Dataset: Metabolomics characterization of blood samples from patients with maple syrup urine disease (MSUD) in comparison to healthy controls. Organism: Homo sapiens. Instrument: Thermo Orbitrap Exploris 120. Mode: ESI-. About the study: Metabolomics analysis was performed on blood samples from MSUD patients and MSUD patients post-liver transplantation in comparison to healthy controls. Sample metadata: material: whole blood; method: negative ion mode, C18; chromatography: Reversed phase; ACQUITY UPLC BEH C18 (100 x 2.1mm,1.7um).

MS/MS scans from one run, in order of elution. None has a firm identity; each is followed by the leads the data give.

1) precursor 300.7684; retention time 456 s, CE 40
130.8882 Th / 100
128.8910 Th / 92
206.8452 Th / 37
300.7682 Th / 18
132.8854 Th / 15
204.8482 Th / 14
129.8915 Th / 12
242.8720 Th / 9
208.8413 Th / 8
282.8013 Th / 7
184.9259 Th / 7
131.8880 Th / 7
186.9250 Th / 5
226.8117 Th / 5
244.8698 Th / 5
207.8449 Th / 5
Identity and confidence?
Likely inorganic or metal-containing ion.

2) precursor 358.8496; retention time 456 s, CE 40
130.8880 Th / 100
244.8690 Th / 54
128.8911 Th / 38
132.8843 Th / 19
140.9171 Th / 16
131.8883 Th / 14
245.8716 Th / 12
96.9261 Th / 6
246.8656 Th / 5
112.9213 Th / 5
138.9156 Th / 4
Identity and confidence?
Likely inorganic or metal-containing ion.

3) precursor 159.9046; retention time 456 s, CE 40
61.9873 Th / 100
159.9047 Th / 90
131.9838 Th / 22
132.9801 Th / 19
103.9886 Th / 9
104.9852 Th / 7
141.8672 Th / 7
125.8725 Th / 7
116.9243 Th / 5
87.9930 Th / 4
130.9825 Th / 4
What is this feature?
Likely inorganic or metal-containing ion.

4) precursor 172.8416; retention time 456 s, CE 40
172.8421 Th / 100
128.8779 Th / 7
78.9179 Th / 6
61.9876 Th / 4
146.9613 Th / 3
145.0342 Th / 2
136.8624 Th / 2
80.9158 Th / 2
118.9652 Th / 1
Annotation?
Likely inorganic or metal-containing ion.

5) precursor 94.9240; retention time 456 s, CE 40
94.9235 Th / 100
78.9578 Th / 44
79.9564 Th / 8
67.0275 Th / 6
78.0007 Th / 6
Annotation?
Likely inorganic or metal-containing ion. A better scan would help confirm this.

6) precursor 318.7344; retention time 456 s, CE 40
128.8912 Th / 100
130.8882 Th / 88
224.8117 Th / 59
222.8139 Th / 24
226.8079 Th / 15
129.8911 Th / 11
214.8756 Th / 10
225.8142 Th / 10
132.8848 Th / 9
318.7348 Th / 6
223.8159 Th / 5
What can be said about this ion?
Likely inorganic or metal-containing ion.

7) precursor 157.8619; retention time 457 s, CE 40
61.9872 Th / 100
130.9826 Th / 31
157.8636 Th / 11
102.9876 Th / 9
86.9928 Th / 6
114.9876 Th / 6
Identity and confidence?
Likely inorganic or metal-containing ion. The spectrum may be mixed.

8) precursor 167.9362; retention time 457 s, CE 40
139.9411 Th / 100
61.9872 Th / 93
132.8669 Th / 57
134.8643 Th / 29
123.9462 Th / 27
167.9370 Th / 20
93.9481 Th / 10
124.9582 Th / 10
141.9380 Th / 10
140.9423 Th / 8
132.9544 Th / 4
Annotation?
Likely inorganic or metal-containing ion.
